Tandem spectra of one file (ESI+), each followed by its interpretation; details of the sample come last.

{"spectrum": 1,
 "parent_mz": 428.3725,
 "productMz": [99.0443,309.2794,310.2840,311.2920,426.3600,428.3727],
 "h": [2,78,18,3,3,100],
 "annotation": ["","C20H37O2+","","C20H39O2+","","C25H50NO4+ precursor"]}
Interpretation: [M]+ of C25H50NO4; a weak lead is CCCCCCCCC=CCCCCCCCC(=O)OCC[N+](C)(CCO)CCO or something close to it. Retention 6.2 min.
Candidates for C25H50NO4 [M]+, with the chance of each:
CCCCCCCCC=CCCCCCCCC(=O)OCC[N+](C)(CCO)CCO, p=0.57
none of these, p=0.43

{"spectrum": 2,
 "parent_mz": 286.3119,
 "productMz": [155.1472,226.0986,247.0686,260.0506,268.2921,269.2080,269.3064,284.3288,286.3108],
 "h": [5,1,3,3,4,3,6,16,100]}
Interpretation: Composition C18H40NO+; not identified further. This scan alone may not settle the call. Retention 6.1 min.

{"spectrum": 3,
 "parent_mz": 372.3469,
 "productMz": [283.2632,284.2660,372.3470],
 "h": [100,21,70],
 "annotation": ["C18H35O2+","","C22H46NO3+ precursor"]}
Interpretation: [M]+ of C22H46NO3; a weak lead is 2-hexadecanoyloxyethyl-(2-hydroxyethyl)-dimethylazanium, CCCCCCCCCCCCCCCC(=O)OCC[N+](C)(C)CCO or something close to it. Likely class: Organonitrogen compounds. Retention 6.1 min.
Candidates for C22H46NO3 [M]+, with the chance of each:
2-hexadecanoyloxyethyl-(2-hydroxyethyl)-dimethylazanium, CCCCCCCCCCCCCCCC(=O)OCC[N+](C)(C)CCO, p=0.63
none of these, p=0.37

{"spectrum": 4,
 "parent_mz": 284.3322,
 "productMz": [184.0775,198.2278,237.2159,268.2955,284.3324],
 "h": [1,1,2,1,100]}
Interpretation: Best ion formula, uncertain: C19H42N+. Retention 6.1 min.

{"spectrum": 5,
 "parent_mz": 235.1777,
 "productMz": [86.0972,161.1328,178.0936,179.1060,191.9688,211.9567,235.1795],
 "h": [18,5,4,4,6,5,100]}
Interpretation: By mass alone: 86.0972 C5H12N+. Retention 6.4 min.

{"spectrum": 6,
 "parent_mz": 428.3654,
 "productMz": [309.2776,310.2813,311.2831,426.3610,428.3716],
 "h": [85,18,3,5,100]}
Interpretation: Formula candidates: C25H51NO2P+ 0.09. Retention 6.2 min.

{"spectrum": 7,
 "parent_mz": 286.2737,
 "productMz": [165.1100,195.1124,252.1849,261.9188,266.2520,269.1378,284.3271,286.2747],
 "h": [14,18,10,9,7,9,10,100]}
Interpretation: Best ion formula, uncertain: C17H36NO2+. Retention 6.4 min.

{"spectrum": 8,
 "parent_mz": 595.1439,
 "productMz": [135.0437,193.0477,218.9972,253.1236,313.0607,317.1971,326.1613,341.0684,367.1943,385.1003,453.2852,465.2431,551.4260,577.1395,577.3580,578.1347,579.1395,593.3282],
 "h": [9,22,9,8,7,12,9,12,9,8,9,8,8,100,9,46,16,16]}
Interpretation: Best ion formula, uncertain: C30H27O13+. Retention 6.1 min.

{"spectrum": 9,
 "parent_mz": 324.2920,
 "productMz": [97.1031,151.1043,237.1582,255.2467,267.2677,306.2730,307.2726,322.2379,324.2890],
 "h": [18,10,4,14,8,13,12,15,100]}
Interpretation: Best ion formula, uncertain: C20H38NO2+. This scan alone may not settle the call. Retention 6.5 min.

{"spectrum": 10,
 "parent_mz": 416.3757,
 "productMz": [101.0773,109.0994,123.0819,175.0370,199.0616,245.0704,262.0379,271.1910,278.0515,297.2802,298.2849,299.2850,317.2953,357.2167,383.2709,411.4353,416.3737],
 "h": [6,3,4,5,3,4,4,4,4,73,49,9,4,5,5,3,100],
 "annotation": ["","","","","","","","","","C19H37O2+","","","","","","","C24H50NO4+ precursor"]}
Interpretation: Best ion formula, uncertain: C24H50NO4+. This scan alone may not settle the call. Retention 6.3 min.

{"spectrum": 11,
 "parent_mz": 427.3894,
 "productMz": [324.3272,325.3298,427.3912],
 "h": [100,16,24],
 "annotation": ["C21H42NO+","","C25H51N2O3+ precursor"]}
Interpretation: [M+H]+ of C25H50N2O3; a weak lead is carboxymethyl-dimethyl-[3-(octadecanoylamino)propyl]azanium, CCCCCCCCCCCCCCCCCC(=O)NCCC[N+](C)(C)CC(=O)[O-] or something close to it. Retention 6.4 min.
Candidates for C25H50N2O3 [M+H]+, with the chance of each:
carboxymethyl-dimethyl-[3-(octadecanoylamino)propyl]azanium, CCCCCCCCCCCCCCCCCC(=O)NCCC[N+](C)(C)CC(=O)[O-], p=0.69
CC(C)CCCCCCCCCCCCCCC(=O)NCCC[N+](C)(C)CC(=O)[O-], p=0.06
none of these, p=0.25

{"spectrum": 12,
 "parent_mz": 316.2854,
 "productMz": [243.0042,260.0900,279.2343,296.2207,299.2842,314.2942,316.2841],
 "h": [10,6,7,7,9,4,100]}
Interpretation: Best ion formula, uncertain: C18H38NO3+. This scan alone may not settle the call. Retention 6.3 min.

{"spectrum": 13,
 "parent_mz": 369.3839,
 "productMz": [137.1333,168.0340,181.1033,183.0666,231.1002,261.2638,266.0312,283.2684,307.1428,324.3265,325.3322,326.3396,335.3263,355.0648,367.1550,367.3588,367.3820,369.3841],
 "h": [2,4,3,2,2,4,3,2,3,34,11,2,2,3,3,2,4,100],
 "annotation": ["C10H17+","","","","","","","","","C21H42NO+","","C21H44NO+","","","","","","C23H49N2O+ precursor"]}
Interpretation: Ion C23H49N2O+, likely [M+H]+ of C23H48N2O; structure open. Retention 6.3 min.
Candidates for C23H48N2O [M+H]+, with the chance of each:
Stearamidopropyl dimethylamine, CCCCCCCCCCCCCCCCCC(=O)NCCCN(C)C, p=0.36
N-[3-(dimethylamino)propyl]-16-methylheptadecanamide, CC(C)CCCCCCCCCCCCCCC(=O)NCCCN(C)C, p=0.14
none of these, p=0.50

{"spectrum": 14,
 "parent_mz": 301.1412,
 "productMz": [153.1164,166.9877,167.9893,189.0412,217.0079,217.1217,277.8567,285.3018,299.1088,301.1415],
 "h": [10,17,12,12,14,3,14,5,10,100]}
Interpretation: Best ion formula, uncertain: C16H22NaO4+. This scan alone may not settle the call. Retention 6.2 min.

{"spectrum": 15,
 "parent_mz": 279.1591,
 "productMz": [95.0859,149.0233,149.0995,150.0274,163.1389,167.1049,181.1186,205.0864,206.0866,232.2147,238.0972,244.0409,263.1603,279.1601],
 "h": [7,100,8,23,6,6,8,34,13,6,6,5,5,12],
 "annotation": ["C7H11+","C8H5O3+","","","","","","C12H13O3+","","","","","","C16H23O4+ precursor"]}
Interpretation: Ion C16H23O4+, likely [M+H]+ of C16H22O4; structure open. Likely class: Benzene and substituted derivatives. This scan alone may not settle the call. Retention 6.3 min.
Candidates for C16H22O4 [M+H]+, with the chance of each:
Dibutyl phthalate, CCCCOC(=O)c1ccccc1C(=O)OCCCC, p=0.23
Diisobutyl phthalate, CC(C)COC(=O)c1ccccc1C(=O)OCC(C)C, p=0.04
Butyl isobutyl phthalate, CCCCOC(=O)c1ccccc1C(=O)OCC(C)C, p=0.04
Octyl hydrogen phthalate, CCCCCCCCOC(=O)c1ccccc1C(=O)O, p=0.04
none of these, p=0.65

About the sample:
Source: Homo sapiens
MS platform: maXis
Preparation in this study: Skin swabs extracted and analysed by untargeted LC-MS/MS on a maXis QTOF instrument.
Clinical group: psoriasis
Material: skin swab
Study: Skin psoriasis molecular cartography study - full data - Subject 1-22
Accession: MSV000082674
